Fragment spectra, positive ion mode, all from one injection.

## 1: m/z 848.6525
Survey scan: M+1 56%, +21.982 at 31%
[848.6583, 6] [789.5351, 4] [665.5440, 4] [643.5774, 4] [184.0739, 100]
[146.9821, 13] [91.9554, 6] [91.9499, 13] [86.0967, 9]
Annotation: Ion C50H91NO7P+, likely [M+H]+ of C50H90NO7P; structure open. This scan alone may not settle the call. Elutes at 744 s. CE 27.5.
Assigned peaks: m/z 848.6583 C50H91NO7P+ precursor; m/z 184.0739 C5H15NO4P+; m/z 86.0967 C5H12N+

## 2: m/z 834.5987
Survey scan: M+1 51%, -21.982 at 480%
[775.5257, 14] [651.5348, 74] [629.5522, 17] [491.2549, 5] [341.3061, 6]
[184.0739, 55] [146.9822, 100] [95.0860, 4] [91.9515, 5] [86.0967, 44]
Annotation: Ion C46H86NNaO8P+, likely [M+Na]+ of C46H86NO8P; structure open. Elutes at 733 s. CE 27.5.
Assigned peaks: m/z 775.5257 C43H77NaO8P+ loss of C3H9N; m/z 491.2549 C25H41NaO6P+; m/z 341.3061 C21H41O3+; m/z 146.9822 C2H5NaO4P+; m/z 95.0860 C7H11+; m/z 86.0967 C5H12N+

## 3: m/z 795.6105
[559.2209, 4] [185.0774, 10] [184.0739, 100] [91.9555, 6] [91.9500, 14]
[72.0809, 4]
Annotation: Probably PC O-38:5, C46H84NO7P, as [M+H]+. What was isolated is the M+1 isotope of that ion. Elutes at 693 s. CE 27.5.

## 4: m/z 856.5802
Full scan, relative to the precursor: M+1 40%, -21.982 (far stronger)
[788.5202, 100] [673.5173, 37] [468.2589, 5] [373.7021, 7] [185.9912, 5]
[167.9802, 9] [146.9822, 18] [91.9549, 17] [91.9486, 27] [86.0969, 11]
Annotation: Probably PC 40:6, C48H84NO8P, as [M+Na]+. Elutes at 696 s. CE 27.5.
Assigned peaks: m/z 788.5202 C43H76NNaO8P+ loss of C5H8; m/z 146.9822 C2H5NaO4P+; m/z 86.0969 C5H12N+

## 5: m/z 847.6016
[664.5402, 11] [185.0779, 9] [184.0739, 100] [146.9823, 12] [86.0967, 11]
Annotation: Best ion formula, uncertain: C48H84N2O8P+. This ion alone may not settle the call. The spectrum may be mixed. Elutes at 699 s. CE 27.5.
Assigned peaks: m/z 184.0739 C5H15NO4P+; m/z 86.0967 C5H12N+

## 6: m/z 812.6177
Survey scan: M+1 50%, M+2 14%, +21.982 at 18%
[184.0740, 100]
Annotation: Ion C46H87NO8P+, likely [M+H]+ of C46H86NO8P; structure open. Class: Glycerophospholipids. Elutes at 730 s. CE 27.5.
Assigned peaks: m/z 184.0740 C5H15NO4P+

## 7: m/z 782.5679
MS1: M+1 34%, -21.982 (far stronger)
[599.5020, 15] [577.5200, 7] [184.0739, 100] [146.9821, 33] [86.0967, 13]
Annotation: Best ion formula, uncertain: C42H82NNaO8P+. Elutes at 657 s. CE 27.5.
Assigned peaks: m/z 146.9821 C2H5NaO4P+; m/z 86.0967 C5H12N+

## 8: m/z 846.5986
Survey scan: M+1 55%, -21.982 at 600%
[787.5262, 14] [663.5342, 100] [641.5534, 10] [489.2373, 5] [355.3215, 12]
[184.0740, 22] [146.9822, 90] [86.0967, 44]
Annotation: Best ion formula, uncertain: C47H86NNaO8P+. Elutes at 726 s. CE 27.5.
Assigned peaks: m/z 787.5262 C44H77NaO8P+ loss of C3H9N; m/z 489.2373 C25H39NaO6P+; m/z 355.3215 C22H43O3+; m/z 146.9822 C2H5NaO4P+; m/z 86.0967 C5H12N+

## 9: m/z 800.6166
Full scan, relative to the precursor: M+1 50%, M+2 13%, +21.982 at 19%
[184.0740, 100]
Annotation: Ion C45H87NO8P+, likely [M+H]+ of C45H86NO8P; structure open. Elutes at 749 s. CE 27.5.
Assigned peaks: m/z 184.0740 C5H15NO4P+

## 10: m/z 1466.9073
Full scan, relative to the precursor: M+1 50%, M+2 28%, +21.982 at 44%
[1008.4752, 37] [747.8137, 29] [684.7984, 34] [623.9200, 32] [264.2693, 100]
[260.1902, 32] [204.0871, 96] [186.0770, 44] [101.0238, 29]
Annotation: Ion C73H132N3O26+, likely [M+H]+ of C73H131N3O26; structure open. Elutes at 754 s. CE 27.5.
Assigned peaks: m/z 1008.4752 C45H74N3O22+; m/z 264.2693 C18H34N+; m/z 260.1902 C16H24N2O+•; m/z 204.0871 C8H14NO5+; m/z 186.0770 C8H12NO4+; m/z 101.0238 C4H5O3+
Possible structures for C73H131N3O26 [M+H]+ (probability): GM2 d18:1/24:1, CCCCCCCCC=CCCCCCCCCCCCCCC(=O)NC(COC1OC(CO)C(OC2OC(CO)C(OC3OC(CO)C(O)C(O)C3NC(C)=O)C(OC3(C(=O)O)CC(O)C(NC(C)=O)C(C(O)C(O)CO)O3)C2O)C(O)C1O)C(O)C=CCCCCCCCCCCCCC (39%); GM2 d20:0/22:2, CCCCCC=CCC=CCCCCCCCCCCCC(=O)NC(COC1OC(CO)C(OC2OC(CO)C(OC3OC(CO)C(O)C(O)C3NC(C)=O)C(OC3(C(=O)O)CC(O)C(NC(C)=O)C(C(O)C(O)CO)O3)C2O)C(O)C1O)C(O)CCCCCCCCCCCCCCCCC (4%); not listed (57%)

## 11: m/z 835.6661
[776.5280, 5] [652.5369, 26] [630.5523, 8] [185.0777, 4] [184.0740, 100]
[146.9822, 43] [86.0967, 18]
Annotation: Probably SM 44:5;O2, C49H91N2O6P, as [M+H]+. The spectrum may be mixed. Elutes at 698 s. CE 27.5.
Assigned peaks: m/z 184.0740 C5H15NO4P+; m/z 86.0967 C5H12N+

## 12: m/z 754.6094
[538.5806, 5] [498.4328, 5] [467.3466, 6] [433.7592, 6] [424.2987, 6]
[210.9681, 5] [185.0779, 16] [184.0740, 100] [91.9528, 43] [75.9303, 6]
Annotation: Probably PC O-36:2, C44H86NO7P, as [M+H-H2O]+. Elutes at 666 s. CE 27.5.
Assigned peaks: m/z 424.2987 C24H43NO3P+; m/z 184.0740 C5H15NO4P+

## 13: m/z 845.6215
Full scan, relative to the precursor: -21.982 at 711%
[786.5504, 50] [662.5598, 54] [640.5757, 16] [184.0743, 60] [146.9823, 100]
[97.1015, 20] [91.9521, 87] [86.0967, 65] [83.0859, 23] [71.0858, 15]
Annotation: Probably PC O-40:5, C48H88NO7P, as [M+Na]+. What was isolated is the M+1 isotope of that ion. Elutes at 702 s. CE 27.5.

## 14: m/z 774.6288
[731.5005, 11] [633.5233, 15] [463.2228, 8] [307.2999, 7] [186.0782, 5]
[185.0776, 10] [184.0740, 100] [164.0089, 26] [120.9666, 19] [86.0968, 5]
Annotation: Tentatively the lipid PC O-36:2 (C44H86NO7P, [M+H]+). What was isolated is the M+2 isotope of that ion. The spectrum may be mixed. Elutes at 744 s. CE 27.5.

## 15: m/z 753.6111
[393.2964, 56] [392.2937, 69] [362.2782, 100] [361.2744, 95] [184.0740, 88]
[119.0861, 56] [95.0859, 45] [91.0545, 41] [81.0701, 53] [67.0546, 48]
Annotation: Small ions: 119.0861 C9H11+, 95.0859 C7H11+, 91.0545 C7H7+, 81.0701 C6H9+, 67.0546 C5H7+. Often a marker: 91.0545 (benzyl or tropylium); isomers are possible. No confident formula. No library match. The spectrum may be mixed. Elutes at 741 s. CE 27.5.

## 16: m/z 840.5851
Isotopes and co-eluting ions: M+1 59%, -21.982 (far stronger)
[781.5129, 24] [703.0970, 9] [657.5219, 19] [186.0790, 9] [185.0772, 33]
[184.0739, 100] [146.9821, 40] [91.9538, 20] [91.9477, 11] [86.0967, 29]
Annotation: Mass differences fit C3H9N to 781.5129. Small ions: 86.0967 C5H12N+. No confident formula. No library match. Elutes at 693 s. CE 27.5.

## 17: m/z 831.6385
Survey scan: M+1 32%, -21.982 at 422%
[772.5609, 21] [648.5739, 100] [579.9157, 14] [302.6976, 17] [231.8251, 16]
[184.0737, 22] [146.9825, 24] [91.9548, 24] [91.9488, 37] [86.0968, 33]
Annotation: Ion C47H89N2NaO6P+, likely [M+Na]+ of C47H89N2O6P; structure open. Class: Sphingolipids. This scan alone may not settle the call. Elutes at 693 s. CE 27.5.
Assigned peaks: m/z 772.5609 C44H80NNaO6P+ loss of C3H9N; m/z 146.9825 C2H5NaO4P+; m/z 86.0968 C5H12N+

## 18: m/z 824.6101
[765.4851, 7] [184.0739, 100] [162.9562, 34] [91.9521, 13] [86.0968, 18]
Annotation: Best ion formula, uncertain: C47H87NO8P+. The spectrum may be mixed. Elutes at 680 s. CE 27.5.
Assigned peaks: m/z 184.0739 C5H15NO4P+; m/z 86.0968 C5H12N+

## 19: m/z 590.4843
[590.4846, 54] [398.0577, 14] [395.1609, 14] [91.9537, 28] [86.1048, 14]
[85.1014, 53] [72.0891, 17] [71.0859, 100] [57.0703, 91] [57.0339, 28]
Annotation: Small ions: 85.1014 C6H13+, 71.0859 C5H11+, 57.0703 C4H9+, 57.0339 C3H5O+. No confident formula. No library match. The spectrum may be mixed. Elutes at 738 s. CE 27.5.

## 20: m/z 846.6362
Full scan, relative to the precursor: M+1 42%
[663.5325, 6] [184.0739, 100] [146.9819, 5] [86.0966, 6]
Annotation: Ion C50H89NO7P+, likely [M+H]+ of C50H88NO7P; structure open. This scan alone may not settle the call. Elutes at 705 s. CE 27.5.
Assigned peaks: m/z 184.0739 C5H15NO4P+; m/z 86.0966 C5H12N+

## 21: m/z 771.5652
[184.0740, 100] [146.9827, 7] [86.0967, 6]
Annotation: Probably PC 34:4, C42H76NO8P, as [M+NH4]+. This scan alone may not settle the call. The spectrum may be mixed. Elutes at 690 s. CE 27.5.
Assigned peaks: m/z 184.0740 C5H15NO4P+; m/z 86.0967 C5H12N+

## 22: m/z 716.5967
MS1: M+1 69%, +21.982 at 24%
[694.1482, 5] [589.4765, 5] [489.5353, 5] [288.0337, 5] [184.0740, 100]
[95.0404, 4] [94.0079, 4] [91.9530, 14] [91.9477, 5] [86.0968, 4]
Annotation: Probably PC O-33:0, C41H84NO7P, as [M+H-H2O]+. This scan alone may not settle the call. Elutes at 758 s. CE 27.5.
Assigned peaks: m/z 184.0740 C5H15NO4P+; m/z 86.0968 C5H12N+

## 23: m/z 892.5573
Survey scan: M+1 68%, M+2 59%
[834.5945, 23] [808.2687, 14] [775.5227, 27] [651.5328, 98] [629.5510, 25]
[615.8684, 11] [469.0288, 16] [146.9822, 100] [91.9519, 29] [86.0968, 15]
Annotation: Small ions: 86.0968 C5H12N+. No confident formula. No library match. Elutes at 715 s. CE 27.5.

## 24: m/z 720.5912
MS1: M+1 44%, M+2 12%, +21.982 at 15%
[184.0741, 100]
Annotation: Probably PC O-32:0, C40H82NO7P, as [M+H]+. Elutes at 717 s. CE 27.5.
Assigned peaks: m/z 184.0741 C5H15NO4P+

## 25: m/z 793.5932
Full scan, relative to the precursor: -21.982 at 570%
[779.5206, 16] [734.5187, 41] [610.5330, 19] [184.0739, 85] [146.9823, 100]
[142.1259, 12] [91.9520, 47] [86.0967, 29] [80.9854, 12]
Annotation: Best ion formula, uncertain: C46H83NO7P+. What was isolated is the M+1 isotope of that ion. Elutes at 741 s. CE 27.5.

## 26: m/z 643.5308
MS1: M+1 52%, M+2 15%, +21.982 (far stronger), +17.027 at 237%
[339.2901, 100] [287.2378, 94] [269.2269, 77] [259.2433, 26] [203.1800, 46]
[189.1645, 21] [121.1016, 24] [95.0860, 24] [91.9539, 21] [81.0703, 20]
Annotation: Ion C41H71O5+, likely [M+H]+ of C41H70O5; structure open. This scan alone may not settle the call. Elutes at 735 s. CE 27.5.
Assigned peaks: m/z 339.2901 C21H39O3+; m/z 287.2378 C20H31O+; m/z 269.2269 C20H29+; m/z 259.2433 C19H31+; m/z 203.1800 C15H23+; m/z 189.1645 C14H21+; m/z 121.1016 C9H13+; m/z 95.0860 C7H11+; m/z 81.0703 C6H9+

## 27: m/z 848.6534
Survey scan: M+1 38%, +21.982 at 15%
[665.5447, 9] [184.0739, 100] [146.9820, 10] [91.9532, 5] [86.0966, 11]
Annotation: Ion C50H91NO7P+, likely [M+H]+ of C50H90NO7P; structure open. This scan alone may not settle the call. Elutes at 718 s. CE 27.5.
Assigned peaks: m/z 184.0739 C5H15NO4P+; m/z 86.0966 C5H12N+

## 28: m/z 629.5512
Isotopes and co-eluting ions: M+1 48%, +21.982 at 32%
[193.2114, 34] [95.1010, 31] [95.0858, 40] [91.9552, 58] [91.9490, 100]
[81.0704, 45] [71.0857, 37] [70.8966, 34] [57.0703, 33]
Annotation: Best ion formula, uncertain: C41H73O4+. This scan alone may not settle the call. Much of the strong signal is not assigned to this ion. Elutes at 731 s. CE 27.5.

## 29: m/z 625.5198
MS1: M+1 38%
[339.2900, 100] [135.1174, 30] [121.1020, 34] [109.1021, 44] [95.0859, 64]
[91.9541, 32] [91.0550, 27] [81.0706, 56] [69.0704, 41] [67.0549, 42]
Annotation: Ion C41H69O4+, likely [M+H-H2O]+ of C41H70O5; structure open. Elutes at 741 s. CE 27.5.
Assigned peaks: m/z 339.2900 C21H39O3+; m/z 135.1174 C10H15+; m/z 121.1020 C9H13+; m/z 109.1021 C8H13+; m/z 95.0859 C7H11+; m/z 91.0550 C7H7+; m/z 81.0706 C6H9+; m/z 69.0704 C5H9+; m/z 67.0549 C5H7+

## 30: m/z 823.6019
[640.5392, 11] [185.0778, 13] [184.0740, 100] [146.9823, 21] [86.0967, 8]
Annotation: Best ion formula, uncertain: C46H84N2O8P+. This ion alone may not settle the call. The spectrum may be mixed. Elutes at 718 s. CE 27.5.
Assigned peaks: m/z 184.0740 C5H15NO4P+; m/z 86.0967 C5H12N+

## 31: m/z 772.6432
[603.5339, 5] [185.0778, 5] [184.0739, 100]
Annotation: Probably SM 39:2;O2, C44H87N2O6P, as [M+H]+. What was isolated is the M+1 isotope of that ion. The spectrum may be mixed. Elutes at 696 s. CE 27.5.

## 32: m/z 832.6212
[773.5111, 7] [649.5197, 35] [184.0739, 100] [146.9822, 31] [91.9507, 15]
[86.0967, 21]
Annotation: Best ion formula, uncertain: C49H87NO7P+. The spectrum may be mixed. Elutes at 750 s. CE 27.5.
Assigned peaks: m/z 184.0739 C5H15NO4P+; m/z 86.0967 C5H12N+

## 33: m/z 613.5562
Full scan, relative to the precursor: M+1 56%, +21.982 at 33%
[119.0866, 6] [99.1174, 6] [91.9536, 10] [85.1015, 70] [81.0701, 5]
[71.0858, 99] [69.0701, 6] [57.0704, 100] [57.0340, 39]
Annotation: Candidate ion formulas, none certain: C41H73O3+ 0.83. Top candidate: [M+H]+ of C41H72O3. Assuming C41H73O3+: fragment formulas: 119.0866 C9H11+, 99.1174 C7H15+, 85.1015 C6H13+, 81.0701 C6H9+, 71.0858 C5H11+, 69.0701 C5H9+, 57.0704 C4H9+, 57.0340 C3H5O+. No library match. Elutes at 718 s. CE 27.5.

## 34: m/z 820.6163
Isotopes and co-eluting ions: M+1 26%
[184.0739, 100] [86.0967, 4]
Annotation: Ion C48H87NO7P+, likely [M+H]+ of C48H86NO7P; structure open. Class: Glycerophospholipids. This scan alone may not settle the call. Elutes at 657 s. CE 27.5.
Assigned peaks: m/z 184.0739 C5H15NO4P+; m/z 86.0967 C5H12N+

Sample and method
Species: Mus musculus
MS platform: Thermo Q Exactive Orbitrap
Treatment: dimethyl fumarate
Medium: control diet
Material: blood plasma
This injection: sample source: Plasma; chromatography: Reversed phase; Thermo Acclaim C30 (150 x 2.1mm,3um); diet: ctrl
Study: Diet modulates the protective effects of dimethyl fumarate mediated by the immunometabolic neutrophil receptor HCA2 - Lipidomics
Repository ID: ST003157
